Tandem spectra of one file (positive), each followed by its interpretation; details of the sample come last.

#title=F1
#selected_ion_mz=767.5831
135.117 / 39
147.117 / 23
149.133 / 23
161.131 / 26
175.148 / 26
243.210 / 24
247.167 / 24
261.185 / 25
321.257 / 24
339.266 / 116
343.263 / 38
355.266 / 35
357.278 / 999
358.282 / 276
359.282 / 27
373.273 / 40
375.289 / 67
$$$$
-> Tentatively CC(CCC(=O)OC1CCC2(C)C(CCC3C2CC(O)C2(C)C(C(C)CCC(=O)O)CCC32)C1)C1CCC2C3CCC4CC(O)CCC4(C)C3CC(O)C12C or a related isomer (C48H78O7, [M+H]+). (p = 0.52). Retention time: 380 s.
Peak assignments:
  339.266: C24H35O+
  357.278: C24H37O2+
  373.273: C24H37O3+
  375.289: C24H39O3+
Structure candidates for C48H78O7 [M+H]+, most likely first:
  CC(CCC(=O)OC1CCC2(C)C(C1)CC(O)C1C2CCC2(C)C(C(C)CCC(=O)O)CCC12)C1CCC2C3C(O)CC4CC(O)CCC4(C)C3CCC12C, p=0.12
  CC(CCC(=O)OC1CCC2(C)C(CCC3C2CC(O)C2(C)C(C(C)CCC(=O)O)CCC32)C1)C1CCC2C3CCC4CC(O)CCC4(C)C3CC(O)C12C, p=0.08
  CC(CCC(=O)O)C1CCC2C3C(O)CC4CC(OC(=O)CCC(C)C5CCC6C7CCC8CC(O)CCC8(C)C7CC(O)C56C)CCC4(C)C3CCC12C, p=0.03
  CC(CCC(=O)OC1CCC2(C)C(C1)CC(O)C1C2CCC2(C)C(C(C)CCC(=O)O)CCC12)C1CCC2C3CC(O)C4CC(O)CCC4(C)C3CCC12C, p=0.03
  CC(CCC(=O)OC1CC2CC(O)CCC2(C)C2CCC3(C)C(C(C)CCC(=O)O)CCC3C12)C1CCC2C3C(O)CC4CC(O)CCC4(C)C3CCC12C, p=0.03
  not listed, p=0.71

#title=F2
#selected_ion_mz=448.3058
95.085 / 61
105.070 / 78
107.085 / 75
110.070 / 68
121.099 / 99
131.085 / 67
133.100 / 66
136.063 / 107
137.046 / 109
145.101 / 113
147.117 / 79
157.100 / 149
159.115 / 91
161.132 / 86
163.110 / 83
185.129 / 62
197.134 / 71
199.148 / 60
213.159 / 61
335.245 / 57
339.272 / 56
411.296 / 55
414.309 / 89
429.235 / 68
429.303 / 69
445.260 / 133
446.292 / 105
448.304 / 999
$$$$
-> Ion formula probably C26H42NO5+. (p = 0.69). Retention time: 326 s.
Peak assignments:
  95.085: C7H11+
  105.070: C8H9+
  107.085: C8H11+
  131.085: C10H11+
  133.100: C10H13+
  137.046: C7H7NO2+•
  145.101: C11H13+
  147.117: C11H15+
  157.100: C12H13+
  159.115: C12H15+
  161.132: C12H17+
  163.110: C11H15O+
  199.148: C15H19+
  335.245: C20H33NO3+•
  448.304: precursor

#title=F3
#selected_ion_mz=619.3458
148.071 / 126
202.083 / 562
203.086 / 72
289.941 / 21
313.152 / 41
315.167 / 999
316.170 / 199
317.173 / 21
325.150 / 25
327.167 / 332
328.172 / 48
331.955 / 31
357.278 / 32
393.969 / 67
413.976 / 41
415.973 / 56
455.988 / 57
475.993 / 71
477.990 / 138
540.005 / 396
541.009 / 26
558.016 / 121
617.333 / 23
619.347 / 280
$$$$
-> Likely Stercobilinogen, CCC1C(=O)NC(Cc2[nH]c(Cc3[nH]c(CC4NC(=O)C(C)C4CC)c(C)c3CCC(=O)O)c(CCC(=O)O)c2C)C1C (C33H48N4O6, [M+Na]+). (p = 0.71). Retention time: 368 s.
Peak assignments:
  148.071: C4H10N3O3+
  202.083: C10H13NNaO2+
  619.347: precursor
Structure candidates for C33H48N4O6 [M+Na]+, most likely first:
  Stercobilinogen, CCC1C(=O)NC(Cc2[nH]c(Cc3[nH]c(CC4NC(=O)C(C)C4CC)c(C)c3CCC(=O)O)c(CCC(=O)O)c2C)C1C, p=0.71
  not listed, p=0.29

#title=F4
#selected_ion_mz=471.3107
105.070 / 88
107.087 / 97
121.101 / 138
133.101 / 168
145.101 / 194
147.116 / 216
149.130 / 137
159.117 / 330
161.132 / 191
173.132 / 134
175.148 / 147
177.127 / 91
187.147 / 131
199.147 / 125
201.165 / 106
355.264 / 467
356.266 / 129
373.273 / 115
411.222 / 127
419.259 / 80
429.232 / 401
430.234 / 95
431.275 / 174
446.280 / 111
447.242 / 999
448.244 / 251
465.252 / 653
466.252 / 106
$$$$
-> Ion formula probably C29H43O5+. Another ion of the same compound would help confirm this. Much of the strong signal is not assigned to this ion. Retention time: 341 s.

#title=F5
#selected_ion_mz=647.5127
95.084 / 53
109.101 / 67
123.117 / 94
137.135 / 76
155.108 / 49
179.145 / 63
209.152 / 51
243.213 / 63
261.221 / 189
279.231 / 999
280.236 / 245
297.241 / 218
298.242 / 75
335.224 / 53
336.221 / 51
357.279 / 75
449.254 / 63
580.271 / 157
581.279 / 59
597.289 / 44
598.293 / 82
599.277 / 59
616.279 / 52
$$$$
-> Ion formula probably C36H71O9+. (p = 0.57). Retention time: 398 s.
Peak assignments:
  95.084: C7H11+
  109.101: C8H13+
  123.117: C9H15+
  209.152: C13H21O2+
  261.221: C18H29O+
  279.231: C18H31O2+
  297.241: C18H33O3+

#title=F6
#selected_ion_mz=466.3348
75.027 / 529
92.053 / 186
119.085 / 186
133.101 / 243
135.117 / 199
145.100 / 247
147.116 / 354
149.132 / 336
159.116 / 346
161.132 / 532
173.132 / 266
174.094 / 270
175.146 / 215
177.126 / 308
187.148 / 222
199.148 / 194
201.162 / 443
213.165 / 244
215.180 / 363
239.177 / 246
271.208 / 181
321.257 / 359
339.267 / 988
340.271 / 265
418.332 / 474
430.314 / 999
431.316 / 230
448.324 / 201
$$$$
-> Tentatively CSCCNC(=O)CCC(C)C1CCC2C3CCC4CC(O)CCC4(C)C3CC(O)C12C or a related isomer (C27H47NO3S, [M+H]+). (p = 0.52). Retention time: 376 s.
Peak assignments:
  92.053: C3H10NS+
  119.085: C9H11+
  133.101: C10H13+
  135.117: C10H15+
  145.100: C11H13+
  147.116: C11H15+
  149.132: C11H17+
  159.116: C12H15+
  161.132: C12H17+
  173.132: C13H17+
  174.094: C8H16NOS+
  177.126: C12H17O+
  187.148: C14H19+
  199.148: C15H19+
  201.162: C15H21+
  213.165: C13H25S+
  215.180: C16H23+
  239.177: C18H23+
  271.208: C16H31OS+
  339.267: C24H35O+
  430.314: C27H44NOS+
  448.324: C27H46NO2S+
Structure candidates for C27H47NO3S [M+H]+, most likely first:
  CSCCNC(=O)CCC(C)C1CCC2C3CCC4CC(O)CCC4(C)C3CC(O)C12C, p=0.32
  CSCCNC(=O)CCC(C)C1CCC2C3C(O)CC4CC(O)CCC4(C)C3CCC12C, p=0.06
  not listed, p=0.62

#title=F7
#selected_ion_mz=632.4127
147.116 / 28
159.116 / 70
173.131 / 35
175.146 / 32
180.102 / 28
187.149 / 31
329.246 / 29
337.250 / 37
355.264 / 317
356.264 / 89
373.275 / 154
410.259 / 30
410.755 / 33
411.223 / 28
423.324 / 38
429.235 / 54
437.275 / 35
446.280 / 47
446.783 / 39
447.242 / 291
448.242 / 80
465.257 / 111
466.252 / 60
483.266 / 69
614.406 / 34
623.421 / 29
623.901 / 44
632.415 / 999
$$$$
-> Low-mass fragments fit 173.131 C13H17+, 159.116 C12H15+, 147.116 C11H15+. No formula scored well. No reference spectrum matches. Retention time: 346 s.

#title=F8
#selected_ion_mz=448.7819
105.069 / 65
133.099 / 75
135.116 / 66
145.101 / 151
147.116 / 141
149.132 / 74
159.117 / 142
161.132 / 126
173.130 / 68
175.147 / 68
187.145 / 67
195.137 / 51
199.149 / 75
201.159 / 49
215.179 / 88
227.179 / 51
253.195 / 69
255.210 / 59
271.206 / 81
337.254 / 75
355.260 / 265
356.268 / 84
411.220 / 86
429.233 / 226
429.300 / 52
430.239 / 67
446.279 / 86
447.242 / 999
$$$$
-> Low-mass fragments fit 161.132 C12H17+, 149.132 C11H17+, 147.116 C11H15+, 145.101 C11H13+, 135.116 C10H15+. No formula scored well. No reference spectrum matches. Retention time: 345 s.

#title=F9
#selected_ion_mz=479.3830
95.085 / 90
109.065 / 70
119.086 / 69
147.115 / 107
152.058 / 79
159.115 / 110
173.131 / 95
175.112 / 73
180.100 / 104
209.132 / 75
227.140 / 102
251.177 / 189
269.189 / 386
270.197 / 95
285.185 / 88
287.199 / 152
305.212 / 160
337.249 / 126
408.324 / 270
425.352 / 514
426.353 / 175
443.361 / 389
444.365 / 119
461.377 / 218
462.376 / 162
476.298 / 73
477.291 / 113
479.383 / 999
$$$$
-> [M+H]+ of C28H50N2O4; probably Putrescine-CA, CC(CCC(=O)NCCCCN)C1CCC2C3C(O)CC4CC(O)CCC4(C)C3CC(O)C12C or a near isomer. (p = 0.87). Retention time: 310 s.
Peak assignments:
  95.085: C7H11+
  109.065: C7H9O+
  119.086: C9H11+
  147.115: C11H15+
  152.058: C7H8N2O2+•
  159.115: C12H15+
  173.131: C13H17+
  175.112: C12H15O+
  209.132: C16H17+
  227.140: C16H19O+
  251.177: C19H23+
  305.212: C19H29O3+
  337.249: C19H33N2O3+
  408.324: C28H42NO+
  425.352: C28H45N2O+
  443.361: C28H47N2O2+
  462.376: C28H50N2O3+•
  479.383: precursor
Structure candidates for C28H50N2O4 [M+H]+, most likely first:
  Putrescine-CA, CC(CCC(=O)NCCCCN)C1CCC2C3C(O)CC4CC(O)CCC4(C)C3CC(O)C12C, p=0.20
  CC(CCC(=O)NCCCCN)C1CCC2C3C(O)C(O)C4CC(O)CCC4(C)C3CCC12C (in silico), p=0.05
  not listed, p=0.75

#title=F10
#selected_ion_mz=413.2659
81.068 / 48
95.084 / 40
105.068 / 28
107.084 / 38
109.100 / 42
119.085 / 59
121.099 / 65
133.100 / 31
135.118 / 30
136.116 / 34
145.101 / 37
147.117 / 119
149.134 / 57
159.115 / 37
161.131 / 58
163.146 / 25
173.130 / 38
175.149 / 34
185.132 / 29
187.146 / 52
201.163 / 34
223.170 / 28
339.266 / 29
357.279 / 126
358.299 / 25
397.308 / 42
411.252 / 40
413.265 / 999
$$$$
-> Ion formula probably C24H38NaO4+. (p = 0.74). Retention time: 384 s.
Peak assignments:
  81.068: C6H9+
  105.068: C8H9+
  107.084: C8H11+
  109.100: C8H13+
  119.085: C9H11+
  133.100: C10H13+
  145.101: C11H13+
  147.117: C11H15+
  159.115: C12H15+
  161.131: C12H17+
  163.146: C12H19+
  185.132: C14H17+
  201.163: C15H21+
  223.170: C14H23O2+
  413.265: precursor
Structure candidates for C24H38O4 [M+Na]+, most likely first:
  CC(CCC(=O)O)C1CCC2C3CC(=O)C4CC(O)CCC4(C)C3CCC12C, p=0.10
  7alpha-hydroxy-3-oxo-5beta-cholan-24-oate, CC(CCC(=O)O)C1CCC2C3C(O)CC4CC(=O)CCC4(C)C3CCC12C, p=0.08
  Apocholic acid, CC(CCC(=O)O)C1CCC2=C3CCC4CC(O)CCC4(C)C3CC(O)C21C, p=0.08
  not listed, p=0.74

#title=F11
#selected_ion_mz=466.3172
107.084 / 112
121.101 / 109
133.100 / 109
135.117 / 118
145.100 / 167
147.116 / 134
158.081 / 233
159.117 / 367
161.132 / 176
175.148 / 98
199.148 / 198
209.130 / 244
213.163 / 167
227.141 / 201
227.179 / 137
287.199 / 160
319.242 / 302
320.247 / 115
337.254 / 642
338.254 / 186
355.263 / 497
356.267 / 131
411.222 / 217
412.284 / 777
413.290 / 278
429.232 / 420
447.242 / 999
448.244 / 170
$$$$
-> The ion is C26H44NO6+. (p = 0.99). Retention time: 332 s.
Peak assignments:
  107.084: C8H11+
  121.101: C9H13+
  133.100: C10H13+
  135.117: C10H15+
  145.100: C11H13+
  147.116: C11H15+
  158.081: C7H12NO3+
  159.117: C12H15+
  161.132: C12H17+
  175.148: C13H19+
  199.148: C15H19+
  209.130: C16H17+
  213.163: C16H21+
  227.141: C16H19O+
  227.179: C17H23+
  287.199: C19H27O2+
  319.242: C24H31+
  338.254: C16H36NO6+
  355.263: C24H35O2+
  412.284: C26H38NO3+

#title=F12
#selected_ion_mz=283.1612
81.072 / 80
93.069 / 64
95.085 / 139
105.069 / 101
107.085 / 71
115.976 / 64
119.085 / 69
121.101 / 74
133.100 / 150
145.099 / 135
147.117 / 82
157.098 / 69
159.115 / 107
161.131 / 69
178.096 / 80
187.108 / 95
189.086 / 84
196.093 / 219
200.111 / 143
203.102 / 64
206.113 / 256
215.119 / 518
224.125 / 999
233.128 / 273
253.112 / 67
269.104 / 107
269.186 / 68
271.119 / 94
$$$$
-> Low-mass fragments fit 95.085 C7H11+. No formula scored well. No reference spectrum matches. Retention time: 342 s.

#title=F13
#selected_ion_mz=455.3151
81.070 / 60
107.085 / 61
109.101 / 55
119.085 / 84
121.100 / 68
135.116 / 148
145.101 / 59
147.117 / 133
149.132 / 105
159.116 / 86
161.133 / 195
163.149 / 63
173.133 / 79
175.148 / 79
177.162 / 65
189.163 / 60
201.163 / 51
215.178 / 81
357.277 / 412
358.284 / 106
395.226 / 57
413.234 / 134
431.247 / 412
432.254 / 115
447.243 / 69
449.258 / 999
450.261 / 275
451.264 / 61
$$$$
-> Low-mass fragments fit 173.133 C13H17+, 161.133 C12H17+, 159.116 C12H15+, 149.132 C11H17+, 147.117 C11H15+, 145.101 C11H13+, 135.116 C10H15+, 121.100 C9H13+, 119.085 C9H11+, 109.101 C8H13+, 107.085 C8H11+, 81.070 C6H9+. No formula scored well. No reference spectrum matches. Retention time: 375 s.

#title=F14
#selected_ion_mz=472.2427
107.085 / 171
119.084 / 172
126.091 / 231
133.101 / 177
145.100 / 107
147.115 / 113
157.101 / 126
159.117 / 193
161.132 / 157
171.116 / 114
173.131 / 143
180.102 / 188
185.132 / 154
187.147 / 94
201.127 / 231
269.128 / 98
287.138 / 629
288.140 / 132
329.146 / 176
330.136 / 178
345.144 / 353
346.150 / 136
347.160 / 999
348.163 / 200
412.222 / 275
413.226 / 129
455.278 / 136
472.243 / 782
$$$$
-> Ion C25H34N3O6+, likely [M+H]+ of C25H33N3O6; structure open. This scan alone may not settle the call. (p = 0.83). Retention time: 310 s.
Peak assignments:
  107.085: C8H11+
  119.084: C9H11+
  126.091: C7H12NO+
  133.101: C10H13+
  145.100: C11H13+
  157.101: C12H13+
  159.117: C12H15+
  161.132: C12H17+
  171.116: C13H15+
  173.131: C13H17+
  180.102: C10H14NO2+
  185.132: C14H17+
  187.147: C14H19+
  201.127: C14H17O+
  269.128: C16H17N2O2+
  287.138: C16H19N2O3+
  329.146: C18H21N2O4+
  345.144: C18H21N2O5+
  412.222: C23H30N3O4+
  472.243: precursor

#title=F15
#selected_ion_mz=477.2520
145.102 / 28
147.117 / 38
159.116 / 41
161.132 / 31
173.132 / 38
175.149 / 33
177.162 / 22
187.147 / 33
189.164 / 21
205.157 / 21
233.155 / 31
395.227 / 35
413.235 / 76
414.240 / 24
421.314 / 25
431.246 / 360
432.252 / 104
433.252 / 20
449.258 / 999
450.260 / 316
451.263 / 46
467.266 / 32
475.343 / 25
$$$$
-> Mass differences fit CO to 449.258, CH2O2 to 431.246. No formula scored well. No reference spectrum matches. Retention time: 368 s.

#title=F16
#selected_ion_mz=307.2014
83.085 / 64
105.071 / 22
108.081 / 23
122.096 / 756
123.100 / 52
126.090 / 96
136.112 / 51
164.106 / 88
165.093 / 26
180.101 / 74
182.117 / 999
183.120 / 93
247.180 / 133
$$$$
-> Ion formula probably C17H27N2O3+. (p = 0.51). Retention time: 312 s.
Peak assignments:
  83.085: C6H11+
  122.096: C8H12N+
  126.090: C7H12NO+
  136.112: C9H14N+
  164.106: C10H14NO+
  180.101: C10H14NO2+
  182.117: C10H16NO2+
  247.180: C15H23N2O+

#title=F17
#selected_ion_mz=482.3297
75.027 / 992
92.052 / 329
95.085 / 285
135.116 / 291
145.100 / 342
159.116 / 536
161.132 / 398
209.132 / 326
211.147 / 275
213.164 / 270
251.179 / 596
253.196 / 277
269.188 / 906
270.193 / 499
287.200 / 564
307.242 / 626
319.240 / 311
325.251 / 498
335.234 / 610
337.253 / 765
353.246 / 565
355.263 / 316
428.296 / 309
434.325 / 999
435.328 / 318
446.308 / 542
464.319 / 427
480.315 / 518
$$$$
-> Tentatively CSCCNC(=O)CCC(C)C1CCC2C3C(O)C(O)C4CC(O)CCC4(C)C3CCC12C (C27H47NO4S, [M+H]+). Likely class: Steroids and steroid derivatives. (p = 0.50). Retention time: 353 s.
Peak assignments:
  75.027: C3H7S+
  92.052: C3H10NS+
  95.085: C7H11+
  135.116: C10H15+
  145.100: C11H13+
  159.116: C12H15+
  161.132: C12H17+
  209.132: C16H17+
  211.147: C16H19+
  213.164: C16H21+
  251.179: C19H23+
  253.196: C16H29S+
  287.200: C19H27O2+
  307.242: C20H35S+
  319.240: C24H31+
  335.234: C24H31O+
  353.246: C24H33O2+
  428.296: C27H42NOS+
  434.325: C26H44NO4+
  446.308: C27H44NO2S+
  464.319: C27H46NO3S+
Structure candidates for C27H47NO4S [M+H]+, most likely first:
  CSCCNC(=O)CCC(C)C1CCC2C3C(O)C(O)C4CC(O)CCC4(C)C3CCC12C, p=0.50
  CSCCNC(=O)CCC(C)C1CCC2C3C(O)CC4CC(O)CCC4(C)C3CC(O)C12C, p=0.11
  CSCCNC1CCC2(C)C(C1)CC(O)C1C2CC(O)C2(C)C(C(C)CCC(=O)O)CCC12, p=0.04
  not listed, p=0.35

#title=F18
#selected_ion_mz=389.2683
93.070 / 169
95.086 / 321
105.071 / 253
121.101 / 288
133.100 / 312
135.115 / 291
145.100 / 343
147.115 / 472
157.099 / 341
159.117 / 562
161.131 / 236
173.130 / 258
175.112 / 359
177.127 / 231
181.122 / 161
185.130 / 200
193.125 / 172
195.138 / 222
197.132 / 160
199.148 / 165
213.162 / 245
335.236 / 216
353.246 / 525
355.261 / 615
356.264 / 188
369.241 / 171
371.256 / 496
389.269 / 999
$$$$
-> The ion is C24H37O4+. (p = 1.00). Retention time: 355 s.
Peak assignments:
  93.070: C7H9+
  95.086: C7H11+
  121.101: C9H13+
  133.100: C10H13+
  145.100: C11H13+
  147.115: C11H15+
  159.117: C12H15+
  161.131: C12H17+
  175.112: C12H15O+
  177.127: C12H17O+
  181.122: C11H17O2+
  195.138: C12H19O2+
  197.132: C15H17+
  199.148: C15H19+
  213.162: C16H21+
  335.236: C24H31O+
  353.246: C24H33O2+
  371.256: C24H35O3+
  389.269: precursor

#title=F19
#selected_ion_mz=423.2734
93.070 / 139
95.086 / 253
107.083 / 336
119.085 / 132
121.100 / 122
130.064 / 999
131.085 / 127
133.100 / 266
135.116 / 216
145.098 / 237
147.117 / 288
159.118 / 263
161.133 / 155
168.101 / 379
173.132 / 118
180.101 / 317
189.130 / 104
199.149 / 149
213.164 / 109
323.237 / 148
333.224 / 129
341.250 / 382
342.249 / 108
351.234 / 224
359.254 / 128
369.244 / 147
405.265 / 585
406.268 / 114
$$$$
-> Ion formula probably C24H39O6+. This scan alone may not settle the call. Retention time: 351 s.

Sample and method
Source: Rattus norvegicus
MS platform: impact
Run details: method: C18 reversed-phase UHPLC, positive mode, Bruker maXis Impact; material: cecal content
Tags: GNPS, Metabolomics
Repository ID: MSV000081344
